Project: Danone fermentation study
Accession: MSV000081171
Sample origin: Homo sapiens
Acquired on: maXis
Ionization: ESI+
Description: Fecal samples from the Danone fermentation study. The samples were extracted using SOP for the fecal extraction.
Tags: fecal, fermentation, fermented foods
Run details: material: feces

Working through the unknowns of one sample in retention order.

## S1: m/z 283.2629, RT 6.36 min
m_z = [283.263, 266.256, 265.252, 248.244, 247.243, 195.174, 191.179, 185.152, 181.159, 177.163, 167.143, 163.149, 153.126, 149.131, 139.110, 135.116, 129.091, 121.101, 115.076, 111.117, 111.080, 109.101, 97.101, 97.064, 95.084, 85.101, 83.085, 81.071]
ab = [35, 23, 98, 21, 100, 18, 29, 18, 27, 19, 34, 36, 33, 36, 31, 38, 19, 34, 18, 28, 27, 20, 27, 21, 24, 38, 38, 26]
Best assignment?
Composition C18H35O2+; not identified further.
Assigned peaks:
  83.085 C6H11+
  85.101 C6H13+
  97.064 C6H9O+
  97.101 C7H13+
  109.101 C8H13+
  111.080 C7H11O+
  111.117 C8H15+
  115.076 C6H11O2+
  121.101 C9H13+
  129.091 C7H13O2+
  135.116 C10H15+
  167.143 C11H19O+
  181.159 C12H21O+
  185.152 C11H21O2+ loss of C7H14
  195.174 C13H23O+ loss of C5H12O
  265.252 C18H33O+ loss of H2O
  283.263 C18H35O2+ (precursor)

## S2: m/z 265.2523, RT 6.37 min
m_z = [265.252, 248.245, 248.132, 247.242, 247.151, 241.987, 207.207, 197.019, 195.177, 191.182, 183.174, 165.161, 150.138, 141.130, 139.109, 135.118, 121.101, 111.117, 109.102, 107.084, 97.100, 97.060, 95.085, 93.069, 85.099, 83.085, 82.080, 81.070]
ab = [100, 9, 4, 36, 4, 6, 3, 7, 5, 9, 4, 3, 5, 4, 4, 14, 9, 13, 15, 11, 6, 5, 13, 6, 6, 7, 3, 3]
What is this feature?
Composition C18H33O+; not identified further. This scan alone may not settle the call.
Assigned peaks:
  81.070 C6H9+
  83.085 C6H11+
  93.069 C7H9+
  95.085 C7H11+
  109.102 C8H13+
  111.117 C8H15+
  121.101 C9H13+
  135.118 C10H15+
  183.174 C12H23O+ loss of C6H10
  247.242 C18H31+ loss of H2O
  265.252 C18H33O+ (precursor)

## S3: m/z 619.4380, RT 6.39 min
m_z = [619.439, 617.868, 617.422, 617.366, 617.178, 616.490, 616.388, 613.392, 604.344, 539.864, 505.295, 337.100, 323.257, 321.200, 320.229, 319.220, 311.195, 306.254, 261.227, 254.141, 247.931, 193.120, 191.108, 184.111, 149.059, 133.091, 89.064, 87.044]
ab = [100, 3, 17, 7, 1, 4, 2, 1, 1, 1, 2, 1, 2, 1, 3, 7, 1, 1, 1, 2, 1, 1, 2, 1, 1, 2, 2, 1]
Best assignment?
Best ion formula, uncertain: C31H64NaO10+. This ion alone may not settle the call.

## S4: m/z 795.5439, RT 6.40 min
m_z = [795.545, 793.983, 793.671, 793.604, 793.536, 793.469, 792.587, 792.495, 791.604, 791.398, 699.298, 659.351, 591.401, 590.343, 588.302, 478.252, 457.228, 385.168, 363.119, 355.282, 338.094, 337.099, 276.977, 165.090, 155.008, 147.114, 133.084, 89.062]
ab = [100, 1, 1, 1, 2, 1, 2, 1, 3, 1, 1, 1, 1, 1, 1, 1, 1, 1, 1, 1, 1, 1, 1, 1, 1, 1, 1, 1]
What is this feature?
Best ion formula, uncertain: C39H80NaO14+. This ion alone may not settle the call.

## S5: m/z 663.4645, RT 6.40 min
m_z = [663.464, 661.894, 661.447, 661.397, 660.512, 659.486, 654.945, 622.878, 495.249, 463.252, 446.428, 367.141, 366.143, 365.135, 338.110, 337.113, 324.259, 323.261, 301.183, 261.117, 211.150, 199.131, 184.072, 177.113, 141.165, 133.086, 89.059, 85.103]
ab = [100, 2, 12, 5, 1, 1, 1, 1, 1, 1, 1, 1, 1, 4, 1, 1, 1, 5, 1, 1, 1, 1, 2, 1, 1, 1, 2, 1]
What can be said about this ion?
Best ion formula, uncertain: C33H68NaO11+. This ion alone may not settle the call.

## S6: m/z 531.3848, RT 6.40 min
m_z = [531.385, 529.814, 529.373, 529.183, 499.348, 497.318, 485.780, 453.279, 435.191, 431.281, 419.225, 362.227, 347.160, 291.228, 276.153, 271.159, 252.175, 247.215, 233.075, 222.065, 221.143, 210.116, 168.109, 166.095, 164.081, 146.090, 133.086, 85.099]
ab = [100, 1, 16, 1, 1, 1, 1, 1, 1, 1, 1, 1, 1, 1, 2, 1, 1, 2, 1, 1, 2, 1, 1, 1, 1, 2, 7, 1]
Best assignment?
Best ion formula, uncertain: C27H56NaO8+. This ion alone may not settle the call.

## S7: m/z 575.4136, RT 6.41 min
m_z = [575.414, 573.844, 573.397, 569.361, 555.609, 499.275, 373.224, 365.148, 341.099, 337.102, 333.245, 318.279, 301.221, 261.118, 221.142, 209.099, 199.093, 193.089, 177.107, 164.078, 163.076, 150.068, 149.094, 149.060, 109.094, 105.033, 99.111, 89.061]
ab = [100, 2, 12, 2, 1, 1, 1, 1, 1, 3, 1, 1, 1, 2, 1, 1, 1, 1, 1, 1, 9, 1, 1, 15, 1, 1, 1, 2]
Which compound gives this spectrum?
Likely formula C29H60O9 ([M+Na]+, ion C29H60NaO9+). Class: Organooxygen compounds. This ion alone may not settle the call.
Assigned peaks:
  105.033 C7H5O+
  149.060 C9H9O2+
  163.076 C10H11O2+
  199.093 C8H16NaO4+
  575.414 C29H60NaO9+ (precursor)

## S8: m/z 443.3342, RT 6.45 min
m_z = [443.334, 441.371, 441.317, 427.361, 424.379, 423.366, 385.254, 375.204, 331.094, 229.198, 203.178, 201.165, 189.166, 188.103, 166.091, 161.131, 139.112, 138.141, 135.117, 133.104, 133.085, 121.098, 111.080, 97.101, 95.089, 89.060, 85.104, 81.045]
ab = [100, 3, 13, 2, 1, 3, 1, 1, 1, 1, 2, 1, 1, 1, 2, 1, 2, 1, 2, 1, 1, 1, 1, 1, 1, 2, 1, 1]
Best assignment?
Low-mass fragments fit 139.112 C9H15O+, 135.117 C10H15+, 97.101 C7H13+, 89.060 C4H9O2+, 81.045 C4H5N2+. No formula scored well. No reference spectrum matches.

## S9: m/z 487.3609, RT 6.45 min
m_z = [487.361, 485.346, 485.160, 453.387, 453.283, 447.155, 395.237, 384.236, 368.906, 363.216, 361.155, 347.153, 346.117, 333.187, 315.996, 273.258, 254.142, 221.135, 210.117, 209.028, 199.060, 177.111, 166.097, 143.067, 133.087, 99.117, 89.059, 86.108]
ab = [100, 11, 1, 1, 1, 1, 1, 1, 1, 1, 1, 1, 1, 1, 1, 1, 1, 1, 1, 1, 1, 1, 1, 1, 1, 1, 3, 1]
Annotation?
Best ion formula, uncertain: C25H52NaO7+. This ion alone may not settle the call.

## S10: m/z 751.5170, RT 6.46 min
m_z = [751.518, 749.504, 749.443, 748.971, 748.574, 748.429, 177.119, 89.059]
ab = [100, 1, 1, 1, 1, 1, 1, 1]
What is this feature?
Best ion formula, uncertain: C37H76NaO13+. This ion alone may not settle the call.

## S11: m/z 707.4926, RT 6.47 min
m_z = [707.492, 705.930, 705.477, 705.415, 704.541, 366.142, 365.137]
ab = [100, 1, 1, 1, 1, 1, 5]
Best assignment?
Best ion formula, uncertain: C35H72NaO12+. This ion alone may not settle the call.

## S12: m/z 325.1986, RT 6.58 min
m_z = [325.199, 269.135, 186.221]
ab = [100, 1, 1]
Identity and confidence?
Tentatively dibutyl 2-butoxybutanedioate, CCCCOC(=O)CC(OCCCC)C(=O)OCCCC (C16H30O5, [M+Na]+). This ion alone may not settle the call.
Assigned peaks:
  269.135 C12H22NaO5+ loss of C4H8
  325.199 C16H30NaO5+ (precursor)

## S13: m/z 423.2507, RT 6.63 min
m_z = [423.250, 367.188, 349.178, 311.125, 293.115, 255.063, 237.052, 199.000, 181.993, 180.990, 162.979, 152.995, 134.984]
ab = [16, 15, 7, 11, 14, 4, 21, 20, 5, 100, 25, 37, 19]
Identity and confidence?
[M+H]+ of C20H39O7P, probably dibutyl 2-dibutoxyphosphorylbutanedioate, CCCCOC(=O)CC(C(=O)OCCCC)P(=O)(OCCCC)OCCCC.
Assigned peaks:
  134.984 C3H4O4P+
  152.995 C3H6O5P+
  162.979 C4H4O5P+
  180.990 C4H6O6P+
  199.000 C4H8O7P+
  237.052 C8H14O6P+
  255.063 C8H16O7P+
  293.115 C12H22O6P+
  311.125 C12H24O7P+
  349.178 C16H30O6P+ loss of C4H10O
  367.188 C16H32O7P+ loss of C4H8
  423.250 C20H40O7P+ (precursor)
Ranked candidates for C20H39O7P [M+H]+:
  dibutyl 2-dibutoxyphosphorylbutanedioate, CCCCOC(=O)CC(C(=O)OCCCC)P(=O)(OCCCC)OCCCC: 0.76
  other: 0.24

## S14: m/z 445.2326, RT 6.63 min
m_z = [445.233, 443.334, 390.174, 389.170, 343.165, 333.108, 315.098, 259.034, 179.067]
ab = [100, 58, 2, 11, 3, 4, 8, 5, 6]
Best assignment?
Best ion formula, uncertain: C20H39NaO7P+.

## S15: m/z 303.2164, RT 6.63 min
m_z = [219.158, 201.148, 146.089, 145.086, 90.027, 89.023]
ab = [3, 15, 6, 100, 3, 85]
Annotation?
[M+H]+ of C16H30O5, probably dibutyl 2-butoxybutanedioate, CCCCOC(=O)CC(OCCCC)C(=O)OCCCC.
Assigned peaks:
  89.023 C3H5O3+
  145.086 C7H13O3+
  201.148 C11H21O3+
Ranked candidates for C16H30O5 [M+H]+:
  dibutyl 2-butoxybutanedioate, CCCCOC(=O)CC(OCCCC)C(=O)OCCCC: 0.72
  bis(2-methylpropyl) 2-(2-methylpropoxy)butanedioate, CC(C)COC(=O)CC(OCC(C)C)C(=O)OCC(C)C: 0.03
  other: 0.25

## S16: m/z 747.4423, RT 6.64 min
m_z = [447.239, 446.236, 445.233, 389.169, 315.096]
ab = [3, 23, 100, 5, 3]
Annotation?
Tentative formulas, best first: C40H63N2O11+, score 0.09. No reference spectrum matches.

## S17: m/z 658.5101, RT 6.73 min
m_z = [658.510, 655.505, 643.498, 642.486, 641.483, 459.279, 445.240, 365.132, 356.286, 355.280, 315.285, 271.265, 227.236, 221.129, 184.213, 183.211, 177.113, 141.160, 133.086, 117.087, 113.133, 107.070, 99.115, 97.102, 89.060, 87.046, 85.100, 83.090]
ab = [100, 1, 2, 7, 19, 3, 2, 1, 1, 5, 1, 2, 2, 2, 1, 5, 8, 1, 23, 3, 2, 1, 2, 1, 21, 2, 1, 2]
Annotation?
[M+NH4]+ of C33H68O11; a weak lead is C13-Alcohol-10-ethoxylate, CCCCCCCCCCCCCOCCOCCOCCOCCOCCOCCOCCOCCOCCOCCO or something close to it. Class: Organooxygen compounds.
Assigned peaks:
  89.060 C4H9O2+
  97.102 C7H13+
  133.086 C6H13O3+
  177.113 C8H17O4+
  183.211 C13H27+
  227.236 C15H31O+
  459.279 C20H43O11+
  641.483 C33H69O11+ loss of NH3
  658.510 C33H72NO11+ (precursor)
Ranked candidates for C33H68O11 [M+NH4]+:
  C13-Alcohol-10-ethoxylate, CCCCCCCCCCCCCOCCOCCOCCOCCOCCOCCOCCOCCOCCOCCO: 0.40
  CC(C)CCCCCCCCCCOCCOCCOCCOCCOCCOCCOCCOCCOCCOCCO: 0.07
  other: 0.53

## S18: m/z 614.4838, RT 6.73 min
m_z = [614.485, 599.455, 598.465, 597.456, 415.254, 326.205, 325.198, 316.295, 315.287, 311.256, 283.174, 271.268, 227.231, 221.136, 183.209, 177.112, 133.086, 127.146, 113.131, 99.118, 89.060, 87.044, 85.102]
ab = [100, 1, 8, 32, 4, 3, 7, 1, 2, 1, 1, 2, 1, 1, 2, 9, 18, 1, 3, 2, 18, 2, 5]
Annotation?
[M+NH4]+ of C31H64O10; a weak lead is CCCCCCCCCCCCCOCCOCCOCCOCCOCCOCCOCCOCCOCCO or something close to it. Class: Organooxygen compounds.
Assigned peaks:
  85.102 C6H13+
  87.044 C4H7O2+
  89.060 C4H9O2+
  99.118 C7H15+
  133.086 C6H13O3+
  177.112 C8H17O4+
  311.256 C19H35O3+
  315.287 C19H39O3+
  415.254 C18H39O10+
  597.456 C31H65O10+ loss of NH3
  614.485 C31H68NO10+ (precursor)
Ranked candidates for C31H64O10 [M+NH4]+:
  CCCCCCCCCCCCCOCCOCCOCCOCCOCCOCCOCCOCCOCCO: 0.37
  CC(C)CCCCCCCCCCOCCOCCOCCOCCOCCOCCOCCOCCOCCO: 0.06
  CCCCCCCCCCC(C)COCCOCCOCCOCCOCCOCCOCCOCCOCCO: 0.04
  other: 0.53

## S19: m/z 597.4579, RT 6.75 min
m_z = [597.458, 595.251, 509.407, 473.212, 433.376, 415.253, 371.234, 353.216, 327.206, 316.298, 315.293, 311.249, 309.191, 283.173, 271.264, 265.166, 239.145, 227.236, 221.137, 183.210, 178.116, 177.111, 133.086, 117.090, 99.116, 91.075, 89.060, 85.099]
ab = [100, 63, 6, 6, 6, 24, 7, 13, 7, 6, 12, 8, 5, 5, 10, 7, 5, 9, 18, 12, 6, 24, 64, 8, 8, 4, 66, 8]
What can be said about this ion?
Likely formula C31H64O10 ([M+H]+, ion C31H65O10+).
Assigned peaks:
  89.060 C4H9O2+
  91.075 C4H11O2+
  99.116 C7H15+
  117.090 C6H13O2+
  133.086 C6H13O3+
  177.111 C8H17O4+
  183.210 C13H27+
  221.137 C10H21O5+
  227.236 C15H31O+
  309.191 C14H29O7+
  353.216 C16H33O8+
  415.253 C18H39O10+
  509.407 C27H57O8+ loss of C4H8O2
  597.458 C31H65O10+ (precursor)
Ranked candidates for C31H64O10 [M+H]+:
  CCCCCCCCCCCCCOCCOCCOCCOCCOCCOCCOCCOCCOCCO: 0.35
  CCCCCCCCCCC(C)COCCOCCOCCOCCOCCOCCOCCOCCOCCO: 0.04
  CC(C)CCCCCCCCCCOCCOCCOCCOCCOCCOCCOCCOCCOCCO: 0.04
  CCCCCCCC(CCCCC)OCCOCCOCCOCCOCCOCCOCCOCCOCCO: 0.03
  other: 0.54
